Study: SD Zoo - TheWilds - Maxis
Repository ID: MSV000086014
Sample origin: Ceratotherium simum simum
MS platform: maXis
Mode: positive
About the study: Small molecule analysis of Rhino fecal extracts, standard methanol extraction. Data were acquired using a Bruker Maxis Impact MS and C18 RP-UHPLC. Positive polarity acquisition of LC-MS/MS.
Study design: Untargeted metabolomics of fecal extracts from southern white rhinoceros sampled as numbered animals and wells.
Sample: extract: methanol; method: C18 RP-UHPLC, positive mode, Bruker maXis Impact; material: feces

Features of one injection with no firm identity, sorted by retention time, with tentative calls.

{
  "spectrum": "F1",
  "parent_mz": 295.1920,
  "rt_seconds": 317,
  "peakList": [[137.0607, 100, "C8H9O2+ (C9H18O2 lost)"], [109.0653, 19, "C7H9O+ (C10H18O3 lost)"], [123.0826, 16, "C8H11O+ (C9H16O3 lost)"], [138.0658, 13], [161.0951, 11], [123.0416, 9], [133.1056, 9], [81.0712, 9, "C6H9+"], [159.1189, 8, "C12H15+ (C5H12O4 lost)"], [231.1743, 7, "C16H23O+ (CH2O2 + H2O lost)"], [237.1113, 7], [125.0611, 7, "C7H9O2+ (C10H18O2 lost)"], [171.0318, 6], [147.0836, 6], [119.0852, 6, "C9H11+ (C8H16O4 lost)"], [147.1183, 6, "C11H15+ (C6H12O4 lost)"], [151.0763, 6, "C9H11O2+ (C8H16O2 lost)"], [111.0820, 6, "C7H11O+ (C10H16O3 lost)"], [111.0462, 6, "C6H7O2+ (C11H20O2 lost)"], [179.0638, 6], [195.0991, 5], [95.0926, 5], [135.1181, 5, "C10H15+ (C7H12O4 lost)"]]
}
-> Likely formula C17H26O4 ([M+H]+, ion C17H27O4+). Estimated probability 0.83.

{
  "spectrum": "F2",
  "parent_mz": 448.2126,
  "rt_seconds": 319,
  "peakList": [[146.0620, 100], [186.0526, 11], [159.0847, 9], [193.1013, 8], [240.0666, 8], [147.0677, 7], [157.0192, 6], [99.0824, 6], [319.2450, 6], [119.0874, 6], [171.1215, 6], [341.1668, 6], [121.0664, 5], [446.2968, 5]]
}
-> Ranked ion formulas (unconfirmed): C19H34N3O7S+ (89% of fragment height).

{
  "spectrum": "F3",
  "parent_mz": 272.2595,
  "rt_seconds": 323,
  "peakList": [[254.2486, 100, "C16H32NO+ (H2O lost)"], [255.2533, 21], [272.2601, 21, "C16H34NO2+ (precursor)"], [100.0770, 20, "C5H10NO+ (C11H24O lost)"], [212.2363, 9], [86.0612, 7, "C4H8NO+ (C12H26O lost)"]]
}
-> Likely formula C16H33NO2 ([M+H]+, ion C16H34NO2+). Estimated probability 0.80.
Ranked candidates for C16H33NO2 [M+H]+: CCCCCCCCCCCCN1CCOC(O)C1 (in silico), p=11%; something else, p=89%

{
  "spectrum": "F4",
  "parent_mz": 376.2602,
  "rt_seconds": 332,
  "peakList": [[376.2602, 100, "C21H34N3O3+ (precursor)"], [302.1870, 28, "C17H24N3O2+ (C4H10O lost)"], [292.2024, 22, "C16H26N3O2+ (C5H8O lost)"], [209.1299, 18, "C11H17N2O2+ (C10H17NO lost)"], [293.1882, 14, "C16H25N2O3+ (C5H9N lost)"], [275.1765, 10, "C16H23N2O2+ (C5H11NO lost)"], [218.1303, 9, "C12H16N3O+ (C9H18O2 lost)"], [303.1904, 5], [219.1149, 4, "C12H15N2O2+ (C9H19NO lost)"], [208.1463, 3, "C11H18N3O+ (C10H16O2 lost)"], [276.1812, 2], [358.2477, 2, "C21H32N3O2+ (H2O lost)"], [294.1956, 2], [210.1154, 2, "C11H16NO3+ (C10H18N2 lost)"], [125.0721, 2, "C6H9N2O+"], [210.1331, 2], [274.1910, 1, "C16H24N3O+ (C5H10O2 lost)"], [126.0554, 1, "C6H8NO2+"], [191.1170, 1], [304.1879, 1]]
}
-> Likely CC(C)(C)C(=O)Nc1cc(NC(=O)C(C)(C)C)cc(NC(=O)C(C)(C)C)c1 (C21H33N3O3, [M+H]+). Likely class: Benzene and substituted derivatives. Estimated probability 0.71.
Ranked candidates for C21H33N3O3 [M+H]+: CC(C)(C)C(=O)Nc1cc(NC(=O)C(C)(C)C)cc(NC(=O)C(C)(C)C)c1, p=71%; something else, p=29%

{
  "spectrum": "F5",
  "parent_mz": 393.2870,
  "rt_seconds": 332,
  "peakList": [[376.2598, 100, "C21H34N3O3+ (NH3 lost)"], [377.2634, 19], [292.2028, 11, "C16H26N3O2+ (C5H11NO lost)"], [302.1855, 10], [293.1904, 7], [209.1321, 5]]
}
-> [M+NH4]+ of C21H33N3O3; best candidate, uncertain: CC(C)(C)C(=O)Nc1cc(NC(=O)C(C)(C)C)cc(NC(=O)C(C)(C)C)c1. Estimated probability 0.67.
Ranked candidates for C21H33N3O3 [M+NH4]+: CC(C)(C)C(=O)Nc1cc(NC(=O)C(C)(C)C)cc(NC(=O)C(C)(C)C)c1, p=67%; N-[3,5-bis(2-methylbutanoylamino)phenyl]-2-methylbutanamide, CCC(C)C(=O)Nc1cc(NC(=O)C(C)CC)cc(NC(=O)C(C)CC)c1, p=5%; something else, p=28%

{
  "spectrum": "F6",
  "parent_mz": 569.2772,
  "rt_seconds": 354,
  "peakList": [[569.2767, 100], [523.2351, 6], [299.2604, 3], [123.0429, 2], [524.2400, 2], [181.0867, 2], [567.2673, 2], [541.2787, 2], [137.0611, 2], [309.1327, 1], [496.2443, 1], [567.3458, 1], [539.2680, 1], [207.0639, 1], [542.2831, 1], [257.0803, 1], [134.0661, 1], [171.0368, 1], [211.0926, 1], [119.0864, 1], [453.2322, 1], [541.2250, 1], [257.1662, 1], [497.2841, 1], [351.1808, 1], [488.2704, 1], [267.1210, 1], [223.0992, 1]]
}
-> Precursor loses CH2O to 539.2680, C2H6O to 523.2351.

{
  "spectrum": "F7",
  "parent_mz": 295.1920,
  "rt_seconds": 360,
  "peakList": [[137.0611, 100, "C8H9O2+ (C9H18O2 lost)"], [237.1100, 21], [81.0725, 15], [179.0684, 13], [161.0957, 9, "C11H13O+ (C6H14O3 lost)"], [138.0653, 9], [107.0843, 7], [93.0748, 7], [109.0664, 7, "C7H9O+ (C10H18O3 lost)"], [123.0442, 6], [293.1386, 6], [123.0809, 6, "C8H11O+ (C9H16O3 lost)"], [133.1009, 5, "C10H13+ (C7H14O4 lost)"], [157.0188, 5], [139.0065, 5], [147.1184, 5, "C11H15+ (C6H12O4 lost)"], [151.1103, 5], [191.1097, 4, "C12H15O2+ (C5H12O2 lost)"], [135.1179, 4, "C10H15+ (C7H12O4 lost)"], [235.1285, 4]]
}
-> Likely formula C17H26O4 ([M+H]+, ion C17H27O4+). This scan alone may not settle the call. Estimated probability 0.78.
Ranked candidates for C17H26O4 [M+H]+: 6-Gingerol, CCCCCC(O)CC(=O)CCc1ccc(O)c(OC)c1, p=10%; something else, p=90%

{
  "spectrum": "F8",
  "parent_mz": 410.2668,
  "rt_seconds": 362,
  "peakList": [[238.2546, 100, "C16H32N+ (C3H9O6P lost)"], [256.2636, 33, "C16H34NO+ (C3H7O5P lost)"], [239.2581, 29], [336.2282, 10], [145.1026, 9, "C11H13+"], [410.2708, 8, "C19H41NO6P+ (precursor)"], [223.0932, 7], [155.0099, 6, "C3H8O5P+"], [240.2594, 6], [123.0411, 6], [209.0807, 5], [237.1105, 5], [84.0839, 5], [139.0089, 5], [133.1074, 5], [183.0639, 4], [257.2667, 4], [235.1346, 4], [109.1027, 4, "C8H13+"], [349.2416, 4]]
}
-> Likely formula C19H40NO6P ([M+H]+, ion C19H41NO6P+). Estimated probability 0.78.

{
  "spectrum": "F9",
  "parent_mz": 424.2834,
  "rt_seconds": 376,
  "peakList": [[252.2706, 100, "C17H34N+ (C3H9O6P lost)"], [270.2809, 30, "C17H36NO+ (C3H7O5P lost)"], [253.2726, 22], [237.1066, 15], [424.2855, 12, "C20H43NO6P+ (precursor)"], [155.0114, 10, "C3H8O5P+"], [124.0415, 9, "C6H6NO2+"], [159.1190, 8, "C12H15+"], [195.1010, 8, "C11H15O3+"], [173.1334, 8, "C13H17+"], [98.9855, 7, "H4O4P+"], [109.1027, 7, "C8H13+"], [199.1569, 7], [121.1023, 7, "C9H13+"], [145.1009, 7, "C11H13+"], [271.2834, 6], [406.2706, 6, "C20H41NO5P+ (H2O lost)"], [193.0863, 6, "C11H13O3+"], [350.2498, 5, "C17H37NO4P+ (C3H6O2 lost)"], [95.0866, 5, "C7H11+"], [149.0994, 5], [149.1328, 5, "C11H17+"], [141.0726, 5, "C11H9+"], [250.1129, 5], [177.1655, 5, "C13H21+"], [227.1816, 5, "C17H23+ (C3H20NO6P lost)"], [201.1658, 5, "C15H21+"], [215.1796, 4, "C16H23+"]]
}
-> A weak lead: LPE O-15:1, C20H42NO6P, [M+H]+. Estimated probability 0.80.

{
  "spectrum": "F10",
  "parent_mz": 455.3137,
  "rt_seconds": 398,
  "peakList": [[177.1641, 100], [187.1504, 84, "C14H19+"], [455.3134, 65, "C27H44NaO4+ (precursor)"], [233.1554, 65], [201.1646, 63], [155.0124, 60], [145.1020, 49, "C11H13+"], [119.0863, 44, "C9H11+"], [247.1702, 40], [173.1329, 40], [189.1653, 38, "C14H21+"], [175.1488, 35], [147.1185, 34, "C11H15+"], [159.1181, 32, "C12H15+"], [98.9860, 30], [161.1347, 26, "C12H17+"], [135.1196, 25, "C10H15+"], [203.1807, 21], [185.1336, 19, "C14H17+"], [107.0869, 18, "C8H11+"], [133.1041, 18], [121.1025, 17, "C9H13+"], [149.1326, 17], [171.1211, 16], [205.1615, 16, "C14H21O+"], [219.1747, 15], [423.3297, 15], [109.1030, 14, "C8H13+"]]
}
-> Best ion formula, uncertain: C27H44NaO4+. This scan alone may not settle the call. Estimated probability 0.58.
Ranked candidates for C27H44O4 [M+Na]+: Calcitetrol, C=C1C(=CC=C2CCCC3(C)C2CCC3C(C)CCC(O)C(C)(C)O)CC(O)CC1O, p=12%; something else, p=88%

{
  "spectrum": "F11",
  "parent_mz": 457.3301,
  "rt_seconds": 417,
  "peakList": [[457.3291, 100, "C27H46NaO4+ (precursor)"], [455.3153, 15], [149.1325, 8], [357.2320, 7], [137.0583, 6, "C6H10NaO2+"], [123.0432, 6], [237.1172, 5], [397.1848, 5], [109.1034, 4, "C8H13+"], [219.1767, 4, "C15H23O+"], [211.0966, 4], [95.0855, 4], [251.1267, 4, "C12H20NaO4+"], [147.1177, 4, "C11H15+"], [217.1573, 4, "C13H22NaO+"], [163.1490, 4, "C12H19+"], [223.0926, 4], [201.1623, 4], [121.0654, 4, "C8H9O+"], [271.1205, 4], [345.2367, 4], [339.2312, 4, "C21H32NaO2+ (C6H14O2 lost)"], [159.1186, 3, "C12H15+"], [454.2788, 3], [123.1161, 3], [179.0676, 3, "C8H12NaO3+"], [121.1008, 3], [193.0834, 3, "C9H14NaO3+"]]
}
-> Best ion formula, uncertain: C27H46NaO4+. This scan alone may not settle the call. Estimated probability 0.76.

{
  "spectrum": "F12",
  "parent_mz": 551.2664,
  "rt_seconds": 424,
  "peakList": [[551.2660, 100, "C33H35N4O4+ (precursor)"], [522.2306, 36], [523.2364, 18], [523.2695, 14, "C32H35N4O3+ (CO lost)"], [524.2447, 11], [549.3209, 7], [525.2827, 6], [321.1668, 5, "C25H21+"], [249.1152, 5], [451.2140, 5, "C28H27N4O2+ (C5H8O2 lost)"], [345.2367, 5, "C24H29N2+"], [123.0415, 5], [481.2852, 5], [197.0813, 4, "C10H13O4+"], [269.1068, 4], [138.0623, 4], [237.1064, 4], [207.1046, 4, "C12H15O3+"], [161.0948, 4, "C6H13N2O3+"], [181.0869, 4, "C10H13O3+"], [535.2571, 4], [526.2950, 3], [510.2662, 3], [450.2369, 3], [283.1487, 3], [495.3521, 3], [281.0938, 3, "C16H13N2O3+"]]
}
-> Best ion formula, uncertain: C33H35N4O4+. This scan alone may not settle the call. Estimated probability 0.73.
Ranked candidates for C33H34N4O4 [M+H]+: CCCC1=C(C)c2cc3nc(cc4[nH]c(cc5[nH]c6c(c1n2)C(=O)OC(=O)c6c5C)C(CC)C4C)C(C(C)=O)=C3C, p=12%; CCC1=C(C)C2=NC1=CC1=NC3=C(C(=O)OC(=O)C3=C1C)C1=NC(=CC3=NC(=C2)C(CC)=C3C)C(C)C1CCCO (in silico), p=3%; something else, p=85%

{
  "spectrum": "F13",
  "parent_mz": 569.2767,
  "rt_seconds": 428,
  "peakList": [[569.2761, 100, "C33H37N4O5+ (precursor)"], [479.2453, 19, "C30H31N4O2+ (C3H6O3 lost)"], [478.2373, 12], [566.2510, 12], [567.2603, 7], [267.1223, 6, "C14H19O5+"], [181.0879, 6, "C10H13O3+"], [269.1362, 6, "C21H17+"], [551.2655, 6, "C33H35N4O4+ (H2O lost)"], [237.1115, 5], [179.0716, 5, "C10H11O3+"], [197.0800, 5], [480.2435, 5], [251.1246, 5], [193.0857, 5], [123.0438, 5], [147.1171, 4, "C11H15+"], [523.2684, 4], [95.0866, 4, "C7H11+"], [295.1473, 4], [255.1191, 4, "C20H15+"], [207.1056, 3], [325.1641, 3, "C24H21O+"], [567.3464, 3], [339.1735, 3], [441.2327, 3], [223.0941, 3], [545.3195, 3]]
}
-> Best ion formula, uncertain: C33H37N4O5+. This scan alone may not settle the call. Estimated probability 0.67.

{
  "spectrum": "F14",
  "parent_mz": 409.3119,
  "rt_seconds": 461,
  "peakList": [[409.3120, 100, "C28H41O2+ (precursor)"], [217.1619, 10, "C15H21O+ (C13H20O lost)"], [203.1450, 6, "C14H19O+"], [189.1287, 6, "C13H17O+"], [237.1109, 4], [243.1750, 4, "C17H23O+ (C11H18O lost)"], [223.0960, 3], [255.1779, 3, "C18H23O+ (C10H18O lost)"], [161.1343, 3, "C12H17+"], [179.1068, 2, "C11H15O2+"], [159.1167, 2, "C12H15+"], [109.1004, 2, "C8H13+"], [201.1626, 2], [187.1128, 2, "C13H15O+"], [179.0686, 2], [137.1000, 2], [175.1478, 2, "C13H19+"], [107.0861, 2, "C8H11+"], [147.0813, 2, "C10H11O+"], [147.1149, 2], [204.1482, 2], [175.1109, 2], [366.2549, 2], [351.1793, 2], [123.0462, 2], [221.1158, 2], [195.1019, 2], [177.1304, 2, "C12H17O+"]]
}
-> Best ion formula, uncertain: C28H41O2+. This scan alone may not settle the call. Estimated probability 0.79.
Ranked candidates for C28H40O2 [M+H]+: CC1CC(=O)CC2(C)C1CCC1(C)C2CC=C2C3=C(CCC(C)(C)C3=O)CCC21C, p=16%; ganodesterone, CC(C)C(C)C=CC(C)C1CCC2C3=CC(=O)C4=CC(=O)CCC4(C)C3CCC21C, p=5%; CC1(C)CC(=O)C2=C(C1)C1=CCC3C(C)(CCC4C(C)(C)C(=O)CCC43C)C1CC2, p=5%; something else, p=74%

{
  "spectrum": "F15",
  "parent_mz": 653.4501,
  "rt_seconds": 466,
  "peakList": [[625.4539, 100, "C33H61N4O7+ (CO lost)"], [341.2446, 68], [100.1135, 59, "C6H14N+"], [313.2482, 58, "C17H33N2O3+"], [228.1612, 44, "C12H22NO3+"], [285.2199, 33, "C15H29N2O3+"], [626.4635, 30], [653.4456, 24, "C34H61N4O8+ (precursor)"], [327.2288, 24], [86.0974, 22, "C5H12N+"], [458.3196, 13], [123.0431, 12], [342.2466, 11], [146.1180, 10, "C7H16NO2+"], [472.3387, 9, "C24H46N3O6+ (C10H15NO2 lost)"], [627.4524, 9], [299.2358, 9], [313.2134, 9], [168.1389, 9, "C10H18NO+"], [237.1074, 9], [409.2683, 8], [651.4161, 8], [473.3410, 8], [187.1523, 7], [295.1531, 7], [186.1500, 7, "C10H20NO2+"], [554.3759, 7, "C30H52NO8+ (C4H9N3 lost)"], [214.1452, 7, "C11H20NO3+"]]
}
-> Tentatively Sporidesmolide II, CCC(C)C1N=C(O)C(C(C)C)OC(=O)C(CC(C)C)N(C)C(=O)C(C(C)C)N=C(O)C(C(C)C)OC(=O)C(CC(C)C)N=C1O or a related isomer (C34H60N4O8, [M+H]+). Likely class: Peptidomimetics. Estimated probability 0.51.
Ranked candidates for C34H60N4O8 [M+H]+: Sporidesmolide II, CCC(C)C1N=C(O)C(C(C)C)OC(=O)C(CC(C)C)N(C)C(=O)C(C(C)C)N=C(O)C(C(C)C)OC(=O)C(CC(C)C)N=C1O, p=41%; CC(C)CC1NC(=O)C(C(C)C)NC(=O)C(C(C)C)OC(=O)C(CC(C)C)N(C)C(=O)C(C(C)C)NC(=O)C(CC(C)C)OC1=O, p=10%; something else, p=49%

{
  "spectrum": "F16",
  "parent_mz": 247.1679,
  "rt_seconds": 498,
  "peakList": [[124.0884, 100, "C6H10N3+ (C6H9N3 lost)"], [148.0875, 25, "C8H10N3+ (C4H9N3 lost)"], [165.1148, 13, "C8H13N4+ (C4H6N2 lost)"], [107.0616, 12, "C6H7N2+ (C6H12N4 lost)"], [125.0913, 7], [149.0899, 5]]
}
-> Best ion formula, uncertain: C12H19N6+. Estimated probability 0.74.

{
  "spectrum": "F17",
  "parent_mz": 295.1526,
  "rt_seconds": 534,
  "peakList": [[179.0690, 100, "C8H12NaO3+ (C6H12O2 lost)"], [237.1110, 77], [123.0433, 25], [295.1520, 25, "C14H24NaO5+ (precursor)"], [195.1013, 23], [235.0948, 20, "C11H16NaO4+ (C3H8O lost)"], [235.1268, 10], [238.1140, 9], [293.1349, 8], [137.0941, 8, "C7H14NaO+ (C7H10O4 lost)"], [180.0752, 8], [293.1699, 7], [205.0857, 7], [90.9794, 6, "C3NaO2+"], [93.0699, 5], [191.1102, 5, "C12H15O2+ (C2H9NaO3 lost)"]]
}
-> Best ion formula, uncertain: C14H24NaO5+. Estimated probability 0.80.
Ranked candidates for C14H24O5 [M+Na]+: 1,2-bis[(4S)-2,2-dimethyl-1,3-dioxolan-4-yl]but-3-en-2-ol, C=CC(O)(CC1COC(C)(C)O1)C1COC(C)(C)O1, p=16%; something else, p=84%

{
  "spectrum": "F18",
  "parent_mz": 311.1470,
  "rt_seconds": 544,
  "peakList": [[237.1102, 100], [251.1254, 100, "C12H20NaO4+ (C2H4O2 lost)"], [123.0429, 74], [309.1300, 52], [309.1680, 50], [179.0676, 48, "C8H12NaO3+ (C6H12O3 lost)"], [253.1423, 44, "C12H22NaO4+ (C2H2O2 lost)"], [181.0870, 38, "C10H13O3+ (C4H11NaO3 lost)"], [311.1466, 33, "C14H24NaO6+ (precursor)"], [102.0917, 31], [121.1023, 27, "C9H13+ (C5H11NaO6 lost)"], [123.0817, 27, "C8H11O+ (C6H13NaO5 lost)"], [135.1155, 24], [111.0809, 24, "C7H11O+"], [114.0929, 23], [81.0720, 21, "C6H9+"], [97.1004, 20, "C7H13+"], [109.1043, 20], [238.1123, 20], [251.0875, 20], [256.2651, 19], [69.0717, 18, "C5H9+"], [100.0769, 18], [95.0879, 18, "C7H11+"], [163.0703, 18]]
}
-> Best ion formula, uncertain: C14H24NaO6+. This scan alone may not settle the call. Estimated probability 0.68.

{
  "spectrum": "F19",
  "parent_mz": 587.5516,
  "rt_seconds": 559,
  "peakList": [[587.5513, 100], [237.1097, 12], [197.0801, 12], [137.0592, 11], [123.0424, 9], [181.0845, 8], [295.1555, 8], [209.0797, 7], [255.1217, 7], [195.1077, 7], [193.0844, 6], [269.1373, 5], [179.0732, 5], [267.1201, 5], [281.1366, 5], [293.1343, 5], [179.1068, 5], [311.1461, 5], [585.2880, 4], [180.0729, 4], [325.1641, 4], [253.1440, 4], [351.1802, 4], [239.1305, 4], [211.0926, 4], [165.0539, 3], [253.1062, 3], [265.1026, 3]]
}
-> Best ion formula, uncertain: C36H72N2NaO2+. This ion alone may not settle the call.
